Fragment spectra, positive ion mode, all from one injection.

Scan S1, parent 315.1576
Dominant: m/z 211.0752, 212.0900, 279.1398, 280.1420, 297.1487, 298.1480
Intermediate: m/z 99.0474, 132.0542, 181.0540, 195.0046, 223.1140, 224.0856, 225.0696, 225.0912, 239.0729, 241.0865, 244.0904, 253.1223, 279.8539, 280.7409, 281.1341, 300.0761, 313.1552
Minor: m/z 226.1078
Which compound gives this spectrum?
Likely formula C19H22O4 ([M+H]+, ion C19H23O4+). tR 2.9 min.

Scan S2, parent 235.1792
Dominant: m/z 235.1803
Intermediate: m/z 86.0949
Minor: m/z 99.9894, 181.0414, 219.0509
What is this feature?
Composition C14H23N2O+; not identified further. This scan alone may not settle the call. tR 3.0 min.

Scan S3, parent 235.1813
Dominant: m/z 235.1794 [C14H23N2O+ (precursor)]
Intermediate: m/z 86.0961 [C5H12N+]
Minor: m/z 87.1047, 189.9607, 211.9892, 217.0780, 217.1099
Annotation?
Likely formula C14H22N2O ([M+H]+, ion C14H23N2O+). tR 1.9 min.

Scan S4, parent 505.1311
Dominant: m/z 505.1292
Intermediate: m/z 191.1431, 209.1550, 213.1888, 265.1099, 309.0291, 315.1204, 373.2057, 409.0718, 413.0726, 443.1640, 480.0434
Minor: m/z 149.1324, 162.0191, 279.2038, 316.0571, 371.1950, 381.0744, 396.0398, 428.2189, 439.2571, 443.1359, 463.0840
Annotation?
Tentative composition C22H26NaO12+. This scan alone may not settle the call. tR 3.1 min.

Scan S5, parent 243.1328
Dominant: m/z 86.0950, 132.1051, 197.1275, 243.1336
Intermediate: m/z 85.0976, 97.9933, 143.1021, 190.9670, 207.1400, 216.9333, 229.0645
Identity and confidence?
Likely formula C11H18N2O4 ([M+H]+, ion C11H19N2O4+). tR 2.6 min.

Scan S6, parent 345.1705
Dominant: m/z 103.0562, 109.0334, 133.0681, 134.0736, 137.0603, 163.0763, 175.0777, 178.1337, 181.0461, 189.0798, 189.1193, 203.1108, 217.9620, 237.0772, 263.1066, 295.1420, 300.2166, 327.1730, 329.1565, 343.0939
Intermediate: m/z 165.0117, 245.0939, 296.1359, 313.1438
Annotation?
Composition C20H25O5+; not identified further. Much of the strong signal is not assigned to this ion. tR 3.1 min.

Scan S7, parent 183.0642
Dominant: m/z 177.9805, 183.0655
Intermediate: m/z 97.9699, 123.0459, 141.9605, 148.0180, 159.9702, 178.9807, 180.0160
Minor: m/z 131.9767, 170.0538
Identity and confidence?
Tentative composition C9H11O4+. This scan alone may not settle the call. Much of the strong signal is not assigned to this ion. tR 2.8 min.

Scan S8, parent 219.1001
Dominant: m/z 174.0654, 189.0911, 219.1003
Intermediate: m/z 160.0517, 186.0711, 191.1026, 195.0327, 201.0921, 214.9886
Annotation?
Composition C13H15O3+; not identified further. This scan alone may not settle the call. tR 2.9 min.

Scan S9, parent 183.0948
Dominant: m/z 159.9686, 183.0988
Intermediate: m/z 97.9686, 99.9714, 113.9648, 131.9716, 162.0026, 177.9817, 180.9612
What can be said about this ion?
Likely inorganic or metal-containing ion. This scan alone may not settle the call. tR 1.8 min.

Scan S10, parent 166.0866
Dominant: m/z 120.0813 [C8H10N+], 166.0869 [C9H12NO2+ (precursor)]
Intermediate: m/z 121.0856
Minor: m/z 103.0508, 107.0509, 125.9885, 131.0453, 144.0009, 149.0596 [C9H9O2+], 154.9618, 162.0058
Annotation?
Likely formula C9H11NO2 ([M+H]+, ion C9H12NO2+). This scan alone may not settle the call. tR 0.9 min.
Candidates, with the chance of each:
Cinnamic acid, O=C(O)C=Cc1ccccc1 as [M+NH4]+, p=0.15
Phenylalanine, NC(Cc1ccccc1)C(=O)O as [M+H]+, p=0.07
none of these, p=0.78

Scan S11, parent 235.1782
Dominant: m/z 235.1820 [C14H23N2O+ (precursor)]
Intermediate: m/z 86.0971 [C5H12N+]
Minor: m/z 111.0453, 132.9756, 176.9816, 228.9808
Best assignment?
Likely formula C14H22N2O ([M+H]+, ion C14H23N2O+). This scan alone may not settle the call. tR 1.5 min.

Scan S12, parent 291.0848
Dominant: m/z 123.0428 [C7H7O2+], 139.0392 [C7H7O3+], 147.0457, 291.0863 [C15H15O6+ (precursor)]
Intermediate: m/z 95.0530, 119.0503, 135.0412, 165.0540 [C9H9O3+], 169.0510, 189.0566, 191.0612, 273.0728
Minor: m/z 163.0714
Which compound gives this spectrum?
[M+H]+ of C15H14O6; a weak lead is epicatechin, Oc1cc(O)c2c(c1)OC(c1ccc(O)c(O)c1)C(O)C2 or something close to it. This scan alone may not settle the call. tR 2.3 min.
Candidates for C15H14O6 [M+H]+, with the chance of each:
epicatechin, Oc1cc(O)c2c(c1)OC(c1ccc(O)c(O)c1)C(O)C2, p=0.35
3`,4,4`,5,7-Pentahydroxyflavan, Oc1cc(O)c2c(c1)OC(c1ccc(O)c(O)c1)CC2O, p=0.05
none of these, p=0.60

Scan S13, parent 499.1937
Dominant: m/z 499.1936 [C25H32NaO9+ (precursor)]
Intermediate: m/z 153.0171 [C7H5O4+], 187.0432 [C4H11O8+], 208.1099 [C12H16O3+•], 271.1005 [C9H19O9+], 273.1028, 287.0532, 337.1408 [C19H22NaO4+], 405.9094, 448.9314
Minor: m/z 140.0649
What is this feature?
Tentative composition C25H32NaO9+. This ion alone may not settle the call. tR 2.9 min.

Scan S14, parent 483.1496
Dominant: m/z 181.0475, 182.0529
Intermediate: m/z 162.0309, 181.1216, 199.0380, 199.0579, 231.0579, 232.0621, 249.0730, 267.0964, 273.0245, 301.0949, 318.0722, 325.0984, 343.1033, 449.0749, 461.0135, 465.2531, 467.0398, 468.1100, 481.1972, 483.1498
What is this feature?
Tentative composition C22H27O12+. This ion alone may not settle the call. Much of the strong signal is not assigned to this ion. tR 3.1 min.

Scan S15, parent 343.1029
Dominant: m/z 181.0503 [C9H9O4+], 325.0979
Intermediate: m/z 182.0504, 199.0657, 311.1323, 343.1055 [C15H19O9+ (precursor)]
Minor: m/z 110.0364, 175.0822, 183.0640, 185.1593, 189.0556, 200.0649, 213.1654, 225.1044, 237.0254 [C7H9O9+], 241.0475, 275.0900, 284.9851, 297.1153, 309.1679, 325.1975, 327.1073, 341.2640
Annotation?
Composition C15H19O9+; not identified further. This scan alone may not settle the call. tR 3.1 min.
Candidates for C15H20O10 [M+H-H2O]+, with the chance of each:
COc1cc(C(=O)OCC2OC(O)C(O)C(O)C2O)cc(OC)c1O, p=0.27
Benzoic acid + 1O, 2MeO, O-Hex, COc1cc(C(=O)OC2OC(CO)C(O)C(O)C2O)cc(OC)c1O, p=0.06
none of these, p=0.67

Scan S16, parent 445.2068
Dominant: m/z 265.1437 [C15H21O4+]
Intermediate: m/z 175.0728, 193.0877, 247.1368, 266.1475, 283.1601
Minor: m/z 121.1034, 123.0737, 132.9727, 147.0760, 159.0783, 161.0922, 187.1136, 189.0922 [C12H13O2+], 203.1374, 205.0497, 205.1284, 217.1257, 221.1465, 229.1277, 230.1318, 235.1234, 248.1438, 267.1472, 277.0740, 277.1332, 341.1214, 402.9876
Best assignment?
[M+H]+ of C21H32O10; a weak lead is dihydrophaseic acid 4-O-glucoside, CC(C=CC1(O)C2(C)COC1(C)CC(OC1OC(CO)C(O)C(O)C1O)C2)=CC(=O)O or something close to it. This scan alone may not settle the call. tR 2.7 min.
Candidates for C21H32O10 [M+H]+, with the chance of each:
dihydrophaseic acid 4-O-glucoside, CC(C=CC1(O)C2(C)COC1(C)CC(OC1OC(CO)C(O)C(O)C1O)C2)=CC(=O)O, p=0.40
none of these, p=0.60

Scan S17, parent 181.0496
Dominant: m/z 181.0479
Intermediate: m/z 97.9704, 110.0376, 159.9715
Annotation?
Tentative composition C9H9O4+. This scan alone may not settle the call. tR 3.1 min.

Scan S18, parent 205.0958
Dominant: m/z 188.0713 [C11H10NO2+]
Intermediate: m/z 98.9729, 103.0539 [C8H7+], 113.0921, 144.0843, 147.0606, 163.0157, 189.0723
Minor: m/z 159.0932, 164.9681, 181.9544
Which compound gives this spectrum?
[M+H]+ of C11H12N2O2; best candidate, uncertain: Tryptophan, NC(Cc1c[nH]c2ccccc12)C(=O)O. This scan alone may not settle the call. tR 1.8 min.
Candidates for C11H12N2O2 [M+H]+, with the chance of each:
Tryptophan, NC(Cc1c[nH]c2ccccc12)C(=O)O, p=0.70
none of these, p=0.30

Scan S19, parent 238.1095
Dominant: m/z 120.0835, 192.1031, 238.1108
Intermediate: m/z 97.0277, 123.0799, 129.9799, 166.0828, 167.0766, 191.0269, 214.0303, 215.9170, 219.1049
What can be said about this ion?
Tentative composition C9H20NO4S+. This scan alone may not settle the call. tR 3.0 min.

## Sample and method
Organism: Homo sapiens
MS platform: maXis
Preparation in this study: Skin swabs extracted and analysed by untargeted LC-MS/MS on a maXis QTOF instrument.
Sample metadata: material: skin swab; clinical group: psoriasis
Study: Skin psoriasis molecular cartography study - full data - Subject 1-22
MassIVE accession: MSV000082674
